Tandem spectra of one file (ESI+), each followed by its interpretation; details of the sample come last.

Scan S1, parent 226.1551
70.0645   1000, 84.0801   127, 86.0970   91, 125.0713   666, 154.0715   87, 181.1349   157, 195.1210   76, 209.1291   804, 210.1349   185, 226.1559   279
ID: C11H20N3O2+; most likely C11H19N3O2 as [M+H]+. No structure assigned. Estimated probability 0.79. It comes off at 2.4 min.
Ranked candidates for C11H19N3O2 [M+H]+: NCCCCC1NC(=O)C2CCCN2C1=O: 0.30 | other: 0.70

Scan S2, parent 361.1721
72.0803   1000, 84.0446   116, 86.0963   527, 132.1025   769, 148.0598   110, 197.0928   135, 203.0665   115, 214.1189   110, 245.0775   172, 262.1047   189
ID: [M+H]+ of C14H24N4O7; a weak lead is Val-Asn-Glu, CC(C)C(N)C(=O)NC(CC(N)=O)C(=O)NC(CCC(=O)O)C(=O)O or something close to it. Estimated probability 0.52. It comes off at 2.2 min.
Ranked candidates for C14H24N4O7 [M+H]+: Val-Asn-Glu, CC(C)C(N)C(=O)NC(CC(N)=O)C(=O)NC(CCC(=O)O)C(=O)O: 0.42 | other: 0.58

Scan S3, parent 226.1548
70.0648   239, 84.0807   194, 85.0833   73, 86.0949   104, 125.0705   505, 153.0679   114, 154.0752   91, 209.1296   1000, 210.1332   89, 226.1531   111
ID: Ion formula C11H20N3O2+; adduct and structure open. A better scan would help confirm this. It comes off at 2.4 min.

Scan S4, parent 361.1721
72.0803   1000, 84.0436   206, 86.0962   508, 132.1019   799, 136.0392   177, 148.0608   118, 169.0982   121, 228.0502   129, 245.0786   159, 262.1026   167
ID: [M+H]+ of C14H24N4O7; a weak lead is Val-Asn-Glu, CC(C)C(N)C(=O)NC(CC(N)=O)C(=O)NC(CCC(=O)O)C(=O)O or something close to it. Estimated probability 0.52. It comes off at 2.1 min.
Ranked candidates for C14H24N4O7 [M+H]+: Val-Asn-Glu, CC(C)C(N)C(=O)NC(CC(N)=O)C(=O)NC(CCC(=O)O)C(=O)O: 0.42 | other: 0.58

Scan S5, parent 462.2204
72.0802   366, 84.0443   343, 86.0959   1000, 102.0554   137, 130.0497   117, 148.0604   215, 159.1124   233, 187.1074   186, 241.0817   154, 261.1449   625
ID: C18H32N5O9+; most likely C18H31N5O9 as [M+H]+. No structure assigned. A better scan would help confirm this. Estimated probability 0.88. It comes off at 2.4 min.
Ranked candidates for C18H31N5O9 [M+H]+: CC(C)C(NC(=O)C(N)CO)C(=O)NC(CCC(=O)O)C(=O)NC(CCC(N)=O)C(=O)O (in silico): 0.10 | other: 0.90

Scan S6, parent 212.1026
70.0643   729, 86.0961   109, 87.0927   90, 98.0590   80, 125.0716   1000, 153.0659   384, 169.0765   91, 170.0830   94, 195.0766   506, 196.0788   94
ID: C9H14N3O3+; most likely C9H13N3O3 as [M+H]+. No structure assigned. Likely class: Carboxylic acids and derivatives. A better scan would help confirm this. Estimated probability 0.89. It comes off at 2.3 min.
Ranked candidates for C9H13N3O3 [M+H]+: NC(=O)CC1NC(=O)C2CCCN2C1=O (in silico): 0.12 | other: 0.88

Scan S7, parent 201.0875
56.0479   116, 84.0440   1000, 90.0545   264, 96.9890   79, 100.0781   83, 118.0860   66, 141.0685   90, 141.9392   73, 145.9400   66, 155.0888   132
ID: Ion formula probably C8H13N2O4+. Estimated probability 0.86. It comes off at 2.2 min.

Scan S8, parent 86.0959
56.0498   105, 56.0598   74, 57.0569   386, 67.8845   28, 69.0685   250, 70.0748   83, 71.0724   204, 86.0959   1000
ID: C5H12N+; most likely C5H11N as [M+H]+. No structure assigned. Estimated probability 0.89. It comes off at 2.3 min.
Ranked candidates for C5H11N [M+H]+: pentan-2-imine, CCCC(C)=N: 0.11 | 2-methylbutan-1-imine, CCC(C)C=N: 0.07 | other: 0.82

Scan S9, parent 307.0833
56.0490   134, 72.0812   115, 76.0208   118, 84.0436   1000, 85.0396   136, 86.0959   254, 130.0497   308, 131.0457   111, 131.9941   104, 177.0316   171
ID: By mass alone: 86.0959 C5H12N+, 85.0396 C3H5N2O+, 56.0490 C3H6N+. It comes off at 2.3 min.

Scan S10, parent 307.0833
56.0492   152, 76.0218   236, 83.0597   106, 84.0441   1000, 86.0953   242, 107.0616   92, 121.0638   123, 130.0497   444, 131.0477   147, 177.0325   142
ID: By mass alone: 84.0441 C4H6NO+, 56.0492 C3H6N+. It comes off at 2.3 min.

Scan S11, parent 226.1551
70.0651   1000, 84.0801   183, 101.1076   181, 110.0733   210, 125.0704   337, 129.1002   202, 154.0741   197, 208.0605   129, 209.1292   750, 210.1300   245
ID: Ion formula probably C11H20N3O2+. Estimated probability 0.90. It comes off at 2.3 min.

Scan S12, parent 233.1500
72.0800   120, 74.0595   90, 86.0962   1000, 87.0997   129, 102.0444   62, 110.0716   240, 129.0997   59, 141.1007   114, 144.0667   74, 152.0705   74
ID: C10H21N2O4+; most likely C10H20N2O4 as [M+H]+. No structure assigned. Estimated probability 0.83. It comes off at 2.3 min.

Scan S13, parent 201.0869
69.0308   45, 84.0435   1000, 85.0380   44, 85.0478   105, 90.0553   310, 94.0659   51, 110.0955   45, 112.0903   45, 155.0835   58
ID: Ion formula C8H13N2O4+; adduct and structure open. A better scan would help confirm this. Estimated probability 0.96. It comes off at 2.2 min.
Ranked candidates: 2-[[(2S)-5-oxopyrrolidine-2-carbonyl]amino]propanoic acid, CC(NC(=O)C1CCC(=O)N1)C(=O)O as [M+H]+: 0.24 | Alanine glutamate, CC(N)C(=O)NC(CCC(=O)O)C(=O)O as [M+H-H2O]+: 0.03 | other: 0.73

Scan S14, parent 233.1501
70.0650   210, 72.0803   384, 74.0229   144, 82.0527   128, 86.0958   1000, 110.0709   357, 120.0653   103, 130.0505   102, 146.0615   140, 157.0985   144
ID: Ion formula probably C10H21N2O4+. Likely class: Carboxylic acids and derivatives. Estimated probability 0.82. It comes off at 2.3 min.

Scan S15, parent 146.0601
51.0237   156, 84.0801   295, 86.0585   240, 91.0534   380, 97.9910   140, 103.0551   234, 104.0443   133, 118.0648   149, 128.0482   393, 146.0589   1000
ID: Ion formula C9H8NO+; adduct and structure open. A better scan would help confirm this. It comes off at 2.4 min.

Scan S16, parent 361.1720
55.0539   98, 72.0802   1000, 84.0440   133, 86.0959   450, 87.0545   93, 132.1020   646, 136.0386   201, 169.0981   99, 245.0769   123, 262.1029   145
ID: [M+H]+ of C14H24N4O7; a weak lead is Val-Asn-Glu, CC(C)C(N)C(=O)NC(CC(N)=O)C(=O)NC(CCC(=O)O)C(=O)O or something close to it. Estimated probability 0.52. It comes off at 2.2 min.
Ranked candidates for C14H24N4O7 [M+H]+: Val-Asn-Glu, CC(C)C(N)C(=O)NC(CC(N)=O)C(=O)NC(CCC(=O)O)C(=O)O: 0.42 | other: 0.58

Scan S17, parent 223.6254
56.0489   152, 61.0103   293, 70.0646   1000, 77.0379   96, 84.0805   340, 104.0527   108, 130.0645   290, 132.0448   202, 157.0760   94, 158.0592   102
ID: No annotation. It comes off at 2.3 min.

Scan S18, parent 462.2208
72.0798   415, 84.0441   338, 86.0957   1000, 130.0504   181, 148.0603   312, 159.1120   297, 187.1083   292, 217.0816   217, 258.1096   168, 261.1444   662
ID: C18H32N5O9+; most likely C18H31N5O9 as [M+H]+. No structure assigned. A better scan would help confirm this. Estimated probability 0.85. It comes off at 2.4 min.
Ranked candidates for C18H31N5O9 [M+H]+: CC(C)C(NC(=O)C(N)CO)C(=O)NC(CCC(=O)O)C(=O)NC(CCC(N)=O)C(=O)O (in silico): 0.10 | other: 0.90

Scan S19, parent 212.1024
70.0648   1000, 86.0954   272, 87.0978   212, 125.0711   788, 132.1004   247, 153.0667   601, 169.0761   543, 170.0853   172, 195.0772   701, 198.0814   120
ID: C9H14N3O3+; most likely C9H13N3O3 as [M+H]+. No structure assigned. A better scan would help confirm this. Estimated probability 0.91. It comes off at 2.2 min.
Ranked candidates for C9H13N3O3 [M+H]+: NC(=O)CC1NC(=O)C2CCCN2C1=O (in silico): 0.10 | other: 0.90

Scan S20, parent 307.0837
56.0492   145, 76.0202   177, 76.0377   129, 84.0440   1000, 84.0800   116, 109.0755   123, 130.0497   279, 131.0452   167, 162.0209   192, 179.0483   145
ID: By mass alone: 109.0755 C6H9N2+, 84.0440 C4H6NO+, 56.0492 C3H6N+. It comes off at 2.3 min.

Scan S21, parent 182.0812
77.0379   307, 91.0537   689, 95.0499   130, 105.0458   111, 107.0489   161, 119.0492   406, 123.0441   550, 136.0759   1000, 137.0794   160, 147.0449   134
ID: [M+H]+ of C9H11NO3, probably Tyrosine, NC(Cc1ccc(O)cc1)C(=O)O. Estimated probability 0.76. It comes off at 2.2 min.
Ranked candidates for C9H11NO3 [M+H]+: Tyrosine, NC(Cc1ccc(O)cc1)C(=O)O: 0.76 | other: 0.24

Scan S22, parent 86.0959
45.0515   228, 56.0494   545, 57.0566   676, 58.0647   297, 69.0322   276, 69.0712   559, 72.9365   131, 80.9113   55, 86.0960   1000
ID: Neutral losses: C2H4 to 58.0647. By mass alone: 58.0647 C3H8N+, 56.0494 C3H6N+. It comes off at 2.3 min.

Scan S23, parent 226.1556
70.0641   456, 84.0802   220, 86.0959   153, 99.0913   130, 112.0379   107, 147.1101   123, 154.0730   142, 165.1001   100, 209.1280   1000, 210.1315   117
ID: C11H20N3O2+; most likely C11H19N3O2 as [M+H]+. No structure assigned. Likely class: Carboxylic acids and derivatives. A better scan would help confirm this. Estimated probability 0.81. It comes off at 2.3 min.

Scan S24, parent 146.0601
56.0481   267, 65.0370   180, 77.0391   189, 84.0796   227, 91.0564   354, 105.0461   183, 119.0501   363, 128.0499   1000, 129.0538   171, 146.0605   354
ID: Ion formula C9H8NO+; adduct and structure open. A better scan would help confirm this. It comes off at 2.2 min.

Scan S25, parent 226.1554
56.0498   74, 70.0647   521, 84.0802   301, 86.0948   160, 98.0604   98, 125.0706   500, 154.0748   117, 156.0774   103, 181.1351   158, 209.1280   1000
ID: C11H20N3O2+; most likely C11H19N3O2 as [M+H]+. No structure assigned. Estimated probability 0.79. It comes off at 2.4 min.
Ranked candidates for C11H19N3O2 [M+H]+: NCCCCC1NC(=O)C2CCCN2C1=O: 0.30 | other: 0.70

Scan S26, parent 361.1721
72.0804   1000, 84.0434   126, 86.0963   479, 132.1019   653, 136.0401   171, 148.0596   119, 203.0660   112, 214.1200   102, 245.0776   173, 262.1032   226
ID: [M+H]+ of C14H24N4O7; a weak lead is Val-Asn-Glu, CC(C)C(N)C(=O)NC(CC(N)=O)C(=O)NC(CCC(=O)O)C(=O)O or something close to it. Estimated probability 0.52. It comes off at 2.2 min.
Ranked candidates for C14H24N4O7 [M+H]+: Val-Asn-Glu, CC(C)C(N)C(=O)NC(CC(N)=O)C(=O)NC(CCC(=O)O)C(=O)O: 0.42 | other: 0.58

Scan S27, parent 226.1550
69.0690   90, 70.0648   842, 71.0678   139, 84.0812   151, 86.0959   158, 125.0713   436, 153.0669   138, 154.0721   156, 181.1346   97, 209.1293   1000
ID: C11H20N3O2+; most likely C11H19N3O2 as [M+H]+. No structure assigned. Likely class: Carboxylic acids and derivatives. Estimated probability 0.78. It comes off at 2.4 min.
Ranked candidates for C11H19N3O2 [M+H]+: NCCCCC1NC(=O)C2CCCN2C1=O: 0.30 | other: 0.70

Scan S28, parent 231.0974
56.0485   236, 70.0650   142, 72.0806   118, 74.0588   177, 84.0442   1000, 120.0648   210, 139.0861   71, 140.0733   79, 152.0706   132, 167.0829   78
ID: Ion formula C9H15N2O5+; adduct and structure open. A better scan would help confirm this. Estimated probability 0.98. It comes off at 2.2 min.
Ranked candidates: CC(O)C(NC(=O)C1CCC(=O)N1)C(=O)O as [M+H]+: 0.31 | Glu-Thr, CC(O)C(NC(=O)C(N)CCC(=O)O)C(=O)O as [M+H-H2O]+: 0.03 | other: 0.66

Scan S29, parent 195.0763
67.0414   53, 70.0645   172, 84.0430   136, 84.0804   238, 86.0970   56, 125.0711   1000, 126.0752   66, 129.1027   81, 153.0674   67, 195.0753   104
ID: C9H11N2O3+; most likely C9H10N2O3 as [M+H]+. No structure assigned. Estimated probability 0.84. It comes off at 2.4 min.

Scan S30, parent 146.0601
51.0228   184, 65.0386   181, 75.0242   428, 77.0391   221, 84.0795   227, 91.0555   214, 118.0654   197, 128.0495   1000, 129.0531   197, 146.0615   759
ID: Ion formula C9H8NO+; adduct and structure open. Possibly formed in the source. It comes off at 2.2 min.

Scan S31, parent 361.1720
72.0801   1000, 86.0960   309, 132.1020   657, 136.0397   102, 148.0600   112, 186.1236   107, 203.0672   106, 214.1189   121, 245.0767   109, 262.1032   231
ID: [M+H]+ of C14H24N4O7; a weak lead is Val-Asn-Glu, CC(C)C(N)C(=O)NC(CC(N)=O)C(=O)NC(CCC(=O)O)C(=O)O or something close to it. Estimated probability 0.52. It comes off at 2.2 min.
Ranked candidates for C14H24N4O7 [M+H]+: Val-Asn-Glu, CC(C)C(N)C(=O)NC(CC(N)=O)C(=O)NC(CCC(=O)O)C(=O)O: 0.42 | other: 0.58

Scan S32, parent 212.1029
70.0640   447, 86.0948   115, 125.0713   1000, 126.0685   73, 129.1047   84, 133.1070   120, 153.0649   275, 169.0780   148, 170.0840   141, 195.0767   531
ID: C9H14N3O3+; most likely C9H13N3O3 as [M+H]+. No structure assigned. A better scan would help confirm this. Estimated probability 0.89. It comes off at 2.3 min.
Ranked candidates for C9H13N3O3 [M+H]+: NC(=O)CC1NC(=O)C2CCCN2C1=O (in silico): 0.12 | other: 0.88

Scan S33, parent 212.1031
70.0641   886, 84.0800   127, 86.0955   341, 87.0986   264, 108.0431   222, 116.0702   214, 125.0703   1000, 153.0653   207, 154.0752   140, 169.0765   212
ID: Ion formula C9H14N3O3+; adduct and structure open. A better scan would help confirm this. It comes off at 2.2 min.

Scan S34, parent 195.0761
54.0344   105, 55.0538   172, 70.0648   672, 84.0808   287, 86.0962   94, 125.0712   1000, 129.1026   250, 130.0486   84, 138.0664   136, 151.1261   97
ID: C9H11N2O3+; most likely C9H10N2O3 as [M+H]+. No structure assigned. Estimated probability 0.83. It comes off at 2.4 min.

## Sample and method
Organism or sample type: Pseudomonas aeruginosa
MS platform: timsTOF Pro
Method: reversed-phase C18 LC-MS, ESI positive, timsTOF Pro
Material: bacterial cell pellet
Time: grown to OD600 about 2
Strain: isolate MHH17546
Medium: LB medium
Extract: methanol
Dataset: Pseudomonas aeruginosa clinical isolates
